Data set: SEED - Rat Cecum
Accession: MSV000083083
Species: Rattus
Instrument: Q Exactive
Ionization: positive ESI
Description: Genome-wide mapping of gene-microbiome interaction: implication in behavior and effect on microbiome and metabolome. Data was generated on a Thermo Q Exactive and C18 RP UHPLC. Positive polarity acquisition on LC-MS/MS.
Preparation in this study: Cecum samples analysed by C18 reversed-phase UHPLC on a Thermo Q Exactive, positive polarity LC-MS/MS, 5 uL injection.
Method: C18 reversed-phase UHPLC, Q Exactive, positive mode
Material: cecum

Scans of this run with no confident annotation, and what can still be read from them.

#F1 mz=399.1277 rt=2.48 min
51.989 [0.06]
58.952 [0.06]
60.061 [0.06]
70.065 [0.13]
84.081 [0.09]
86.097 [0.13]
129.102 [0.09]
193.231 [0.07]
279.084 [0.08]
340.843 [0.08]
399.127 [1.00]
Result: Likely Riboflavin, Cc1cc2nc3c(=O)[nH]c(=O)nc-3n(CC(O)C(O)C(O)CO)c2cc1C (C17H20N4O6, [M+Na]+). A better scan would help confirm this. (p = 0.77).
Assigned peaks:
399.127 precursor
129.102 C6H13N2O+
86.097 C5H12N+
84.081 C5H10N+
70.065 C4H8N+
Possible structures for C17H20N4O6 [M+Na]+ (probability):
Riboflavin, Cc1cc2nc3c(=O)[nH]c(=O)nc-3n(CC(O)C(O)C(O)CO)c2cc1C, p=77%
other, p=23%

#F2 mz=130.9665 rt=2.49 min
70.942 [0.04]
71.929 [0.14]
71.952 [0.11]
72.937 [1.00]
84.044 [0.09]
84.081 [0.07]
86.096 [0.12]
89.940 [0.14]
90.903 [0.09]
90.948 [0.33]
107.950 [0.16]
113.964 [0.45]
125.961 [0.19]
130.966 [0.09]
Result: Likely inorganic or metal-containing ion. (p = 0.80)

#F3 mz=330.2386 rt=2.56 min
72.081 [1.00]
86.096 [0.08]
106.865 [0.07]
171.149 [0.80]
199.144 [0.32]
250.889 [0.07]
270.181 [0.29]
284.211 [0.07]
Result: Ion C16H32N3O4+, likely [M+H]+ of C16H31N3O4; structure open. (p = 0.96).
Assigned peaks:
270.181 C13H24N3O3+ (loss of C3H8O)
199.144 C10H19N2O2+
171.149 C9H19N2O+
86.096 C5H12N+
72.081 C4H10N+
Possible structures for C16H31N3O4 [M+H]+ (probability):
Val-Val-Leu, CC(C)CC(NC(=O)C(NC(=O)C(N)C(C)C)C(C)C)C(=O)O, p=29%
Val-Val-Ile, CCC(C)C(NC(=O)C(NC(=O)C(N)C(C)C)C(C)C)C(=O)O, p=18%
other, p=53%

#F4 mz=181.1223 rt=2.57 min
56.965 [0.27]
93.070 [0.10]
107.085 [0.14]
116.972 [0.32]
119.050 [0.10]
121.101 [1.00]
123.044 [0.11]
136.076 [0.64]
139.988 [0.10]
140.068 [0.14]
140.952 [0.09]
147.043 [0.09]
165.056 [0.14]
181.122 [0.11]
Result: Ion C11H17O2+, likely [M+H]+ of C11H16O2; structure open. Much of the strong signal is not assigned to this ion.

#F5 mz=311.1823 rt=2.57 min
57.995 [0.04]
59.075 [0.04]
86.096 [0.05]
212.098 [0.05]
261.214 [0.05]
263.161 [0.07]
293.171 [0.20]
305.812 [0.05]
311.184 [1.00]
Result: Losses from the precursor: H2O to 293.171. Fragments with one fitting formula: 86.096 C5H12N+. Formula: undetermined. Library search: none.

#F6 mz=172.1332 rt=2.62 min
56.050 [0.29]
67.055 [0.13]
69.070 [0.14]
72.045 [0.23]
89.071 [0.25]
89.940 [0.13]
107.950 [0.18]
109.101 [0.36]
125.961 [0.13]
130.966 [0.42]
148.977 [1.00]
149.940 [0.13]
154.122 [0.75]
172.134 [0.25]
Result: Composition C9H18NO2+; not identified further. (p = 1.00).
Assigned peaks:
172.134 precursor
154.122 C9H16NO+ (loss of H2O)
109.101 C8H13+ (loss of CH5NO2)
72.045 C3H6NO+
69.070 C5H9+
67.055 C5H7+
56.050 C3H6N+

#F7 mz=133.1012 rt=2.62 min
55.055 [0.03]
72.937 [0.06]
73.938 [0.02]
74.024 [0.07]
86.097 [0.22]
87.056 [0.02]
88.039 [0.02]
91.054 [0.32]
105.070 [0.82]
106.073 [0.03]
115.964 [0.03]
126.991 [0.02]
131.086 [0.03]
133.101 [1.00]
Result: Losses from the precursor: C2H4 to 105.070, C3H6 to 91.054. Fragments with one fitting formula: 105.070 C8H9+, 91.054 C7H7+. Formula: undetermined. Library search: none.

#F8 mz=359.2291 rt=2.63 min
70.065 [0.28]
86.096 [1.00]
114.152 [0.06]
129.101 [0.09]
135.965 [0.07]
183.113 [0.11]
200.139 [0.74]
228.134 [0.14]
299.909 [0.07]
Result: [M+H]+ of C16H30N4O5; a weak lead is Asn-Ile-Leu, CCC(C)C(NC(=O)C(N)CC(N)=O)C(=O)NC(CC(C)C)C(=O)O or something close to it. Likely class: Polypeptides. (p = 0.51).
Assigned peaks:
228.134 C10H18N3O3+
200.139 C9H18N3O2+
183.113 C9H15N2O2+
86.096 C5H12N+
70.065 C4H8N+

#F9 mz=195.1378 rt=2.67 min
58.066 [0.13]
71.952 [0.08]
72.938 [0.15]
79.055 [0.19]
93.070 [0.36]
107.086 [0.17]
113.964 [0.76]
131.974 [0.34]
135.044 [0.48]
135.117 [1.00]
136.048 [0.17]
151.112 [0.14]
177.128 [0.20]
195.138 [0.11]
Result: Ion C12H19O2+, likely [M+H]+ of C12H18O2; structure open. (p = 0.78).
Assigned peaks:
195.138 precursor
177.128 C12H17O+ (loss of H2O)
151.112 C10H15O+ (loss of C2H4O)
135.117 C10H15+ (loss of C2H4O2)
107.086 C8H11+ (loss of C4H8O2)
93.070 C7H9+
79.055 C6H7+
Possible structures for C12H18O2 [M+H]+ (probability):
C=C(C)C1CC=C(C)C(OC(C)=O)C1, p=41%
other, p=59%

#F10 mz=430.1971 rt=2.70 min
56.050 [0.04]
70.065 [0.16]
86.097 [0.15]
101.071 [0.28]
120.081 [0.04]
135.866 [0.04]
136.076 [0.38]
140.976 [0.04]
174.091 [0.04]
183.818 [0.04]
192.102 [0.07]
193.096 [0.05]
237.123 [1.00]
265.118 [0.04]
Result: Likely Thr-Tyr-Phe, CC(O)C(N)C(=O)NC(Cc1ccc(O)cc1)C(=O)NC(Cc1ccccc1)C(=O)O or a close isomer (C22H27N3O6, [M+H]+). (p = 0.73).
Assigned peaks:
237.123 C12H17N2O3+
193.096 C10H13N2O2+
192.102 C11H14NO2+
136.076 C8H10NO+
120.081 C8H10N+
101.071 C4H9N2O+
86.097 C5H12N+
70.065 C4H8N+
Possible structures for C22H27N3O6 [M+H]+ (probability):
Thr-Tyr-Phe, CC(O)C(N)C(=O)NC(Cc1ccc(O)cc1)C(=O)NC(Cc1ccccc1)C(=O)O, p=73%
other, p=27%

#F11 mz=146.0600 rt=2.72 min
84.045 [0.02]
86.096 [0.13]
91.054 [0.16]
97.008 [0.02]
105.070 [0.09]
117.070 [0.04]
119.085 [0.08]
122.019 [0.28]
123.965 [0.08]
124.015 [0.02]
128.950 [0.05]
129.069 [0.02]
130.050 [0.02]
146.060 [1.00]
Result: Tentative composition C9H8NO+.

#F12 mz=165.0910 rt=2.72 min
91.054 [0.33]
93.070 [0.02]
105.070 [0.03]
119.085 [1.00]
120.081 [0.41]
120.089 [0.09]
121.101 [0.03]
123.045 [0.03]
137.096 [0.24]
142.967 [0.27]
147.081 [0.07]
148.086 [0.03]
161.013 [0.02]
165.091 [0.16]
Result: Losses from the precursor: CO to 137.096, CH2O2 to 119.085. Fragments with one fitting formula: 137.096 C9H13O+, 120.081 C8H10N+, 119.085 C9H11+, 91.054 C7H7+. Formula: undetermined. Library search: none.

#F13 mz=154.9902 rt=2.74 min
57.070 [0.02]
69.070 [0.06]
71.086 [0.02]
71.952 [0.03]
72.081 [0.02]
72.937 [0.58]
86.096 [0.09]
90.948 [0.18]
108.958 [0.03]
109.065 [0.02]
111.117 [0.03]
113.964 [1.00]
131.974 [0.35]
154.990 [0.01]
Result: Likely inorganic or metal-containing ion. (p = 0.80)

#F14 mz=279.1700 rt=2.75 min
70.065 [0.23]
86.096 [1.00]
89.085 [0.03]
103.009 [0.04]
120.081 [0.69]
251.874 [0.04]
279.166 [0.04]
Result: [M+H]+ of C15H22N2O3; a weak lead is H-Leu-Phe-OH, CC(C)CC(N)C(=O)NC(Cc1ccccc1)C(=O)O or something close to it. (p = 0.51).
Assigned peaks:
120.081 C8H10N+
86.096 C5H12N+
70.065 C4H8N+
Possible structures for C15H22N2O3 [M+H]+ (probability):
H-Leu-Phe-OH, CC(C)CC(N)C(=O)NC(Cc1ccccc1)C(=O)O, p=51%
H-Ile-Phe, CCC(C)C(N)C(=O)NC(Cc1ccccc1)C(=O)O, p=6%
other, p=43%

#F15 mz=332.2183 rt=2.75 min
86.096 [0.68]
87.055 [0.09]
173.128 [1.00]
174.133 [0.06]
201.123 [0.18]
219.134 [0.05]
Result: [M+H]+ of C15H29N3O5; a weak lead is Ser-Ile-Leu, CCC(C)C(NC(=O)C(N)CO)C(=O)NC(CC(C)C)C(=O)O or something close to it. (p = 0.51).
Assigned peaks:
219.134 C9H19N2O4+
201.123 C9H17N2O3+
173.128 C8H17N2O2+
87.055 C3H7N2O+
86.096 C5H12N+
Possible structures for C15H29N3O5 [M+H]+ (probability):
Ser-Ile-Ile, CCC(C)C(NC(=O)C(NC(=O)C(N)CO)C(C)CC)C(=O)O, p=16%
Ser-Ile-Leu, CCC(C)C(NC(=O)C(N)CO)C(=O)NC(CC(C)C)C(=O)O, p=10%
Ser-Leu-Leu, CC(C)CC(NC(=O)C(CC(C)C)NC(=O)C(N)CO)C(=O)O, p=4%
Ser-Leu-Ile, CCC(C)C(NC(=O)C(CC(C)C)NC(=O)C(N)CO)C(=O)O, p=4%
other, p=66%

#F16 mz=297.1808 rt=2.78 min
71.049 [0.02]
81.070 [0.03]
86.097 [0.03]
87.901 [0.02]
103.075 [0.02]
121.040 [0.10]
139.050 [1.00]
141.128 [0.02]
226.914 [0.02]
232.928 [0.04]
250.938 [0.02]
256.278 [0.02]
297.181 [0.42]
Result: Ion C15H25N2O4+, likely [M+H]+ of C15H24N2O4; structure open. A better scan would help confirm this. (p = 0.77).
Assigned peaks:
297.181 precursor
139.050 C6H7N2O2+
121.040 C6H5N2O+
Possible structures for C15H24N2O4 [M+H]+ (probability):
CCOC(=O)c1cnn(C)c1COC1CCCC(OC)C1, p=10%
other, p=90%

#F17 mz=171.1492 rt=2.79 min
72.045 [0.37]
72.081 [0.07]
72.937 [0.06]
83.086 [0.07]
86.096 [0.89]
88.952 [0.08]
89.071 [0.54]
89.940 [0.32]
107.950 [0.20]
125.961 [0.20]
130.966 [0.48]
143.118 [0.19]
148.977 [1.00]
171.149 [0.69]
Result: Tentative composition C9H19N2O+.

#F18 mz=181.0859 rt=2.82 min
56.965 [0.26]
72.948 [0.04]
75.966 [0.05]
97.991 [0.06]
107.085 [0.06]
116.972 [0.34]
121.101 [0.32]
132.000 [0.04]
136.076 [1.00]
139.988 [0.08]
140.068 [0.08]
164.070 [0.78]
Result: Tentative composition C10H13O3+. A better scan would help confirm this. Much of the strong signal is not assigned to this ion.

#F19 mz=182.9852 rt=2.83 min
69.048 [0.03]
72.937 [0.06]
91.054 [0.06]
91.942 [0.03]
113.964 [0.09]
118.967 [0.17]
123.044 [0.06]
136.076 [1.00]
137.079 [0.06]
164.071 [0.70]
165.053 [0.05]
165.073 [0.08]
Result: Likely inorganic or metal-containing ion. A better scan would help confirm this. (p = 0.78)

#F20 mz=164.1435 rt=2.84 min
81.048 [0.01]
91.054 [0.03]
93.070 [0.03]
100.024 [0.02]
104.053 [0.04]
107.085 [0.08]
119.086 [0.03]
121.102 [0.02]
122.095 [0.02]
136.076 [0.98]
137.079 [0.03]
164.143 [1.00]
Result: Composition C11H18N+; not identified further.

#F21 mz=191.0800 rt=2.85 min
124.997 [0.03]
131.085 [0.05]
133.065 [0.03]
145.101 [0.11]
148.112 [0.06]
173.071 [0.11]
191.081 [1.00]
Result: Formula: undetermined. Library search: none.

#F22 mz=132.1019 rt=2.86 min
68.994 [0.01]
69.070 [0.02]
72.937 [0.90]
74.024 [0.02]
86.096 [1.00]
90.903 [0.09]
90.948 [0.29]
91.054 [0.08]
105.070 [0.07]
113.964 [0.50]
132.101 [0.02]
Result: Ion C6H14NO2+, likely [M+H]+ of C6H13NO2; structure open. Much of the strong signal is not assigned to this ion.

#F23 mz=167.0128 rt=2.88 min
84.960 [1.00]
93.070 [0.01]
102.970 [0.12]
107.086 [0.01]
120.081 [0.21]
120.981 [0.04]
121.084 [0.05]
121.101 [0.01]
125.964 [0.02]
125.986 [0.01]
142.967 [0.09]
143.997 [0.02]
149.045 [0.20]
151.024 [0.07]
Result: Reads as calcium adduct ion (CaC5H7N2O2+). (p = 0.86)

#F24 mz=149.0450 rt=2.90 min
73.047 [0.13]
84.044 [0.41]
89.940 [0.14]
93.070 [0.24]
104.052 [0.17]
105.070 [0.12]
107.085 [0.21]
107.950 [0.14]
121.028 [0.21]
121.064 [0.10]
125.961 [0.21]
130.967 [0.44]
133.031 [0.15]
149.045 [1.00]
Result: Tentative composition C6H5N4O+. Another ion of the same compound would help confirm this.

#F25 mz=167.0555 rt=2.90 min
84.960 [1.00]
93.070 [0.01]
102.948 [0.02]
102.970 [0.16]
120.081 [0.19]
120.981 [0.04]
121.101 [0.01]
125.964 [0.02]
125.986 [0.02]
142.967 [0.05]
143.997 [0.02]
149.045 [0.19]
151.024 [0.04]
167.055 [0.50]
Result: Tentative composition C6H7N4O2+. A better scan would help confirm this. Much of the strong signal is not assigned to this ion.

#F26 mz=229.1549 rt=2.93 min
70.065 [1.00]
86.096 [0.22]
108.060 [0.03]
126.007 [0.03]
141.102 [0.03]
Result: Tentative composition C11H21N2O3+. (p = 0.51).
Assigned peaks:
86.096 C5H12N+
70.065 C4H8N+
Possible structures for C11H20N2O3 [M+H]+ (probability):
Pro-ile, CCC(C)C(NC(=O)C1CCCN1)C(=O)O, p=37%
other, p=63%

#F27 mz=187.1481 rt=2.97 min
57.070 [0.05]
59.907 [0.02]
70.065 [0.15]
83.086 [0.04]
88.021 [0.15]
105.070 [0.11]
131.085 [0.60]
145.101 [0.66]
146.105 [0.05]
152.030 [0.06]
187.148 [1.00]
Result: Losses from the precursor: C3H6 to 145.101, C4H8 to 131.085. Fragments with one fitting formula: 145.101 C11H13+, 131.085 C10H11+, 105.070 C8H9+, 83.086 C6H11+, 57.070 C4H9+. Formula: undetermined. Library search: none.

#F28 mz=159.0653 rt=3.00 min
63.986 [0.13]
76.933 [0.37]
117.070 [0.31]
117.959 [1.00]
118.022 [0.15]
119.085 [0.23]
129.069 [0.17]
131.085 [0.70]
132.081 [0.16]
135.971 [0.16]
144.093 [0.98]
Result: Tentative composition C7H11O4+. A better scan would help confirm this.

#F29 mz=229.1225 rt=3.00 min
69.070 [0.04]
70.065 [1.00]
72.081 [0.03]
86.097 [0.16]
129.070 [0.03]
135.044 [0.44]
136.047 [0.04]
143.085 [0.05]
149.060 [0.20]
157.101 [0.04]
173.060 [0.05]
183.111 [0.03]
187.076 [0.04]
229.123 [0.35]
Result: Fragments with one fitting formula: 143.085 C11H11+, 86.097 C5H12N+, 70.065 C4H8N+. Formula: undetermined. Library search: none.
